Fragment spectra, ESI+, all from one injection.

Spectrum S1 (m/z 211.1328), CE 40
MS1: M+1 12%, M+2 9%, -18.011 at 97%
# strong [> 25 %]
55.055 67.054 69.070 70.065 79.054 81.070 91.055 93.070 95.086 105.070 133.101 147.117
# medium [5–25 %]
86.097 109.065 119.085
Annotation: Neutral losses: CH2O2 + H2O to 147.117. Eluted at 11.9 min.

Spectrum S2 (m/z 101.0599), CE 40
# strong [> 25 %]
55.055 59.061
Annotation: C5H9O2+; most likely C5H8O2 as [M+H]+. No structure assigned. Much of the strong signal is not assigned to this ion. The spectrum may be mixed. Eluted at 13.6 min.

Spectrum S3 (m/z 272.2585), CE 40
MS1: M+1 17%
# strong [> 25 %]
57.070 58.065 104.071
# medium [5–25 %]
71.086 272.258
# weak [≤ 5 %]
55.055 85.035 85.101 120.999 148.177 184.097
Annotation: Likely 2-(Dodecyldimethylammonio)acetate, CCCCCCCCCCCC[N+](C)(C)CC(=O)[O-] or a close isomer (C16H33NO2, [M+H]+). Class: Carboxylic acids and derivatives. (p = 0.82). Eluted at 12.3 min.
Assigned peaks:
  57.070 = C4H9+
  58.065 = C3H8N+
  71.086 = C5H11+
  104.071 = C4H10NO2+
  272.258 = C16H34NO2+ precursor
Candidates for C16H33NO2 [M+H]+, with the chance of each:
  2-(Dodecyldimethylammonio)acetate, CCCCCCCCCCCC[N+](C)(C)CC(=O)[O-], p=0.82
  something else, p=0.18

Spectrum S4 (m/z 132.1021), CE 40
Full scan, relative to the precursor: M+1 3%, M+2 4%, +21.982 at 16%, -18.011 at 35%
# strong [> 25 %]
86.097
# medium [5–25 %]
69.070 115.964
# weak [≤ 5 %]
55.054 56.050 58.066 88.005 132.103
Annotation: [M+H]+ of C6H13NO2; a weak lead is Isoleucine, CCC(C)C(N)C(=O)O or something close to it. (p = 0.52). Eluted at 15.3 min.
Assigned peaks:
  69.070 = C5H9+
  86.097 = C5H12N+
  132.103 = C6H14NO2+ precursor
Candidates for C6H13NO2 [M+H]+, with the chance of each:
  Isoleucine, CCC(C)C(N)C(=O)O, p=0.26
  Leucine, CC(C)CC(N)C(=O)O, p=0.09
  Norleucine, CCCCC(N)C(=O)O, p=0.03
  something else, p=0.62

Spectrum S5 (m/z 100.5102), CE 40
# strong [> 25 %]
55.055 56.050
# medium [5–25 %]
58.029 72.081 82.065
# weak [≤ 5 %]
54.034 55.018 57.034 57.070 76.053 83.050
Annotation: No confident match or formula. The spectrum may be mixed. Eluted at 12.7 min.

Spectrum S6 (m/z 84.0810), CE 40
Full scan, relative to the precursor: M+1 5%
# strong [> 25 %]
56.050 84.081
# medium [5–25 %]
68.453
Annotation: Ion formula C5H10N+; adduct and structure open. A better scan would help confirm this. (p = 0.98). Eluted at 13.1 min.
Assigned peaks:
  56.050 = C3H6N+
  84.081 = C5H10N+ precursor
Candidates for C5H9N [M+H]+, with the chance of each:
  Pentanenitrile, CCCCC#N, p=0.11
  2-Methylbutyronitrile, CCC(C)C#N, p=0.06
  something else, p=0.83

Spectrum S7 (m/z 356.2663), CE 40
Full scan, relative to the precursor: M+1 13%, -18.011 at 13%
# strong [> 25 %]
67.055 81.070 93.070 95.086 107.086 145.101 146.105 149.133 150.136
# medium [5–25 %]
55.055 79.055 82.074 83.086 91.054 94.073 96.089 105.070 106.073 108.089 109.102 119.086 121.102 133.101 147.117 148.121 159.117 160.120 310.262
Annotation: [M+H-2H2O]+ of C24H38O4; best candidate, uncertain: 12-Ketolithocholic acid, CC(CCC(=O)O)C1CCC2C3CCC4CC(O)CCC4(C)C3CC(=O)C12C. What was isolated is the M+1 isotope of that ion. (p = 0.62). Eluted at 12.6 min.

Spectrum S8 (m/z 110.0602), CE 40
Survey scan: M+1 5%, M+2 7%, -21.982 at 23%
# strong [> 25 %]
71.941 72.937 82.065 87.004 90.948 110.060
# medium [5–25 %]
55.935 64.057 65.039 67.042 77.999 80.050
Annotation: Tentative composition C6H8NO+. Much of the strong signal is not assigned to this ion. Eluted at 13.8 min.

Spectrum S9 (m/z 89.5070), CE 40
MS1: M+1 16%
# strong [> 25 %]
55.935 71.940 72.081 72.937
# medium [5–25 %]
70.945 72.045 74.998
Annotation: Unknown. Eluted at 14.1 min.

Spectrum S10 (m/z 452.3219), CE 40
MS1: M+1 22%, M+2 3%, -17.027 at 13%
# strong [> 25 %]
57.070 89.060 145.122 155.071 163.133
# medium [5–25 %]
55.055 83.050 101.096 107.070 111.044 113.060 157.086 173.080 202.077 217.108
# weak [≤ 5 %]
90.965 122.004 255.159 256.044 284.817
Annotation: Likely Bis[2-(2-butoxyethoxy)ethyl] hexandioate, CCCCOCCOCCOC(=O)CCCCC(=O)OCCOCCOCCCC (C22H42O8, [M+NH4]+). (p = 0.70). Eluted at 13.7 min.
Assigned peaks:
  55.055 = C4H7+
  57.070 = C4H9+ (*CCCC)
  83.050 = C5H7O+
  89.060 = C4H9O2+
  101.096 = C6H13O+ (*CCOCCCC)
  107.070 = C4H11O3+
  111.044 = C6H7O2+
  113.060 = C6H9O2+
  145.122 = C8H17O2+ (*CCOCCOCCCC)
  155.071 = C8H11O3+
  157.086 = C8H13O3+
  163.133 = C8H19O3+ (*OCCOCCOCCCC)
  173.080 = C8H13O4+
  217.108 = C10H17O5+
Candidates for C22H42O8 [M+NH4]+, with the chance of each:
  Bis[2-(2-butoxyethoxy)ethyl] hexandioate, CCCCOCCOCCOC(=O)CCCCC(=O)OCCOCCOCCCC, p=0.70
  bis[2-(2-butoxyethoxy)ethyl] 2-propylpropanedioate, CCCCOCCOCCOC(=O)C(CCC)C(=O)OCCOCCOCCCC, p=0.03
  something else, p=0.27

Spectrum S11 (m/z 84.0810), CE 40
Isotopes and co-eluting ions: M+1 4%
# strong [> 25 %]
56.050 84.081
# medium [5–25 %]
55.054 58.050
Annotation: C5H10N+; most likely C5H9N as [M+H]+. No structure assigned. (p = 0.79). Eluted at 14.4 min.
Assigned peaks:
  55.054 = C4H7+
  56.050 = C3H6N+
  84.081 = C5H10N+ precursor
Candidates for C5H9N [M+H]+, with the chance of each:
  Pentanenitrile, CCCCC#N, p=0.22
  2-Methylbutyronitrile, CCC(C)C#N, p=0.08
  2-ethyl-3-methyl-2H-azirine, CCC1N=C1C, p=0.06
  something else, p=0.64

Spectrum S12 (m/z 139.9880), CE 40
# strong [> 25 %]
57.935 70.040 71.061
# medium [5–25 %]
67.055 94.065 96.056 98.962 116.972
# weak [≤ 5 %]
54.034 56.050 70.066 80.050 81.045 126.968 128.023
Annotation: Unassigned. The spectrum may be mixed. Eluted at 14.5 min.

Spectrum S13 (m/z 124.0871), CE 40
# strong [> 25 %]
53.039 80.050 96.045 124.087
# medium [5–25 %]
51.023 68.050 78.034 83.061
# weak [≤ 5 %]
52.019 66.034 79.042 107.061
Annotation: C6H10N3+; most likely C6H9N3 as [M+H]+. No structure assigned. (p = 0.99) The spectrum may be mixed. Eluted at 15.3 min.
Assigned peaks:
  51.023 = C4H3+
  53.039 = C4H5+
  68.050 = C4H6N+
  78.034 = C5H4N+
  80.050 = C5H6N+
  83.061 = C4H7N2+
  124.087 = C6H10N3+ precursor
Candidates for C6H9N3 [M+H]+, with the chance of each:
  benzene-1,3,5-triamine, Nc1cc(N)cc(N)c1, p=0.12
  2,5-dimethylpyrimidin-4-amine, Cc1ncc(C)c(N)n1, p=0.05
  2-amino-4,6-dimethylpyrimidine, Cc1cc(C)nc(N)n1, p=0.04
  something else, p=0.79

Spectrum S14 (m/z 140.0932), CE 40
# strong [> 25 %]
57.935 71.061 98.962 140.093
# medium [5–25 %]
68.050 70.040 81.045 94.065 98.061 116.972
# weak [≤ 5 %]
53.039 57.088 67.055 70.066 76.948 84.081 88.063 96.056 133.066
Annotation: C5H10N5+; most likely C5H9N5 as [M+H]+. No structure assigned. The spectrum may be mixed. Eluted at 14.2 min.

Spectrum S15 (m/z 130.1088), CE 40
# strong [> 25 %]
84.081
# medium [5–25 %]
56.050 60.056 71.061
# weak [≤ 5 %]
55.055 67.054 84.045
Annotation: C4H12N5+; most likely C4H11N5 as [M+H]+. No structure assigned. Much of the strong signal is not assigned to this ion. The spectrum may be mixed. Eluted at 12.9 min.

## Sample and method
Species: Homo sapiens
Mass spectrometer: Thermo Fusion Tribrid Orbitrap
Study design: Untargeted metabolomics of human feces was used to find candidate activators of the aryl hydrocarbon receptor produced by gut microbiota. Feces came from people at risk for cardiovascular disease in a crossover feeding trial with defined diets.
Extract: 80% methanol with 0.1% formic acid
Material: feces
Sample metadata: chromatography: Reversed phase; BEH C18 column (2.1 × 100 mm, 1.7 µm particle size; ); treatment: defined diet
Study: Global profiling for human feces
